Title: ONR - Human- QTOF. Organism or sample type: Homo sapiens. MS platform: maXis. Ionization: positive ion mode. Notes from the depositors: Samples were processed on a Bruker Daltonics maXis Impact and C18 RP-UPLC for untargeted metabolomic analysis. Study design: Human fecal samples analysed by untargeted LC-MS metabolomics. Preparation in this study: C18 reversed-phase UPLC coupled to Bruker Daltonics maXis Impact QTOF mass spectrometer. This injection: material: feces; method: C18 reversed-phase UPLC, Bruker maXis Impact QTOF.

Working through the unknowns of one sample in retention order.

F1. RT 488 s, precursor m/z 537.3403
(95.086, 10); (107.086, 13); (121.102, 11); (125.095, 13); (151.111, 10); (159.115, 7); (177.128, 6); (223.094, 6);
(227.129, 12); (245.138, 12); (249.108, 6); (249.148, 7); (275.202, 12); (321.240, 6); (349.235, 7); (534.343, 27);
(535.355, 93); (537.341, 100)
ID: Fragments with one fitting formula: 121.102 C9H13+, 107.086 C8H11+, 95.086 C7H11+.

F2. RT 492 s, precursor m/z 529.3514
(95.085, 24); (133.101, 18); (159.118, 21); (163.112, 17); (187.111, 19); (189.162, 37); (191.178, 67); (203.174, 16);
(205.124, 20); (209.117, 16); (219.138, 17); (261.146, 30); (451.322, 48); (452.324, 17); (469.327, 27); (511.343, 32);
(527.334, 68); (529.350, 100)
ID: Best ion formula, uncertain: C32H49O6+.
Peak assignments: 529.350: C32H49O6+ (precursor); 511.343: C32H47O5+ (H2O lost); 451.322: C30H43O3+ (C2H6O3 lost); 219.138: C14H19O2+; 209.117: C12H17O3+; 191.178: C14H23+; 187.111: C13H15O+; 163.112: C11H15O+; 159.118: C12H15+; 133.101: C10H13+; 95.085: C7H11+

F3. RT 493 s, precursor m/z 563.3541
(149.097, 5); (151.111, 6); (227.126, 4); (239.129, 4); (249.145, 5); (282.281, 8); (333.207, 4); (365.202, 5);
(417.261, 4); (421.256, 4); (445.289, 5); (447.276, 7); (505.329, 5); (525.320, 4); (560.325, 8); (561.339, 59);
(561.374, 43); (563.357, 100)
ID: Best ion formula, uncertain: C30H52NaO8+. This scan alone may not settle the call.

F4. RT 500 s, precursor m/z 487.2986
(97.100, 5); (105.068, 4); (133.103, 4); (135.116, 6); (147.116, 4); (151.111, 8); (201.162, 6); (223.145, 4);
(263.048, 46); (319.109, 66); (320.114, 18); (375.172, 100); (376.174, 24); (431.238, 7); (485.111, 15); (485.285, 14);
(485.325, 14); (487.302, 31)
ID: Tentatively CC(C)(C)c1cc2c(c(C(C)(C)C)c1)OP(=O)(O)Oc1c(cc(C(C)(C)C)cc1C(C)(C)C)C2 (C29H43O4P, [M+H]+).
Peak assignments: 487.302: C29H44O4P+ (precursor); 431.238: C25H36O4P+ (C4H8 lost); 375.172: C21H28O4P+; 319.109: C17H20O4P+; 223.145: C10H24O3P+; 151.111: C10H15O+; 147.116: C11H15+; 135.116: C10H15+; 97.100: C7H13+
Ranked candidates for C29H43O4P [M+H]+: CC(C)(C)c1cc2c(c(C(C)(C)C)c1)OP(=O)(O)Oc1c(cc(C(C)(C)C)cc1C(C)(C)C)C2 (55%); something else (45%)

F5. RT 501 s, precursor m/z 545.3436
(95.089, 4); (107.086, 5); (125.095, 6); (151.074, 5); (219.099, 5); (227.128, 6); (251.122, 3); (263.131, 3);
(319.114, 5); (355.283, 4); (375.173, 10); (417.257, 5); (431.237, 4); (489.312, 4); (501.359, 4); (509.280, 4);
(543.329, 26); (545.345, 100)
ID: Best ion formula, uncertain: C32H49O7+. This scan alone may not settle the call.

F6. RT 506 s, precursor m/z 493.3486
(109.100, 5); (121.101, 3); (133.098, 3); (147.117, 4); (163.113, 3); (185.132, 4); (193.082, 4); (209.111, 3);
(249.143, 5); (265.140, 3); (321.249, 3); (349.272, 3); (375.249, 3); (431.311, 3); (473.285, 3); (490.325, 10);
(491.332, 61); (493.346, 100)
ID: Fragments with one fitting formula: 163.113 C11H15O+, 147.117 C11H15+.

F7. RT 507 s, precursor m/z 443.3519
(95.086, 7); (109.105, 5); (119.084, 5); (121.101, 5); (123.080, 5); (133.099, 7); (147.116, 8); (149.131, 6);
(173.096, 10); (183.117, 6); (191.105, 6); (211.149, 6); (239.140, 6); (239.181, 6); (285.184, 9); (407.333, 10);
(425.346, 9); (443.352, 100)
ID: Ion formula C29H47O3+; adduct and structure open.

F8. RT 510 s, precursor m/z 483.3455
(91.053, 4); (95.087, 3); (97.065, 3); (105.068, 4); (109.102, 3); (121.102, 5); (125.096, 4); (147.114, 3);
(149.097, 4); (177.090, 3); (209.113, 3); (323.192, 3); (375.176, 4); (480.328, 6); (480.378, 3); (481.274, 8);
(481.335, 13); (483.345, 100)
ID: Best ion formula, uncertain: C31H47O4+. This scan alone may not settle the call.
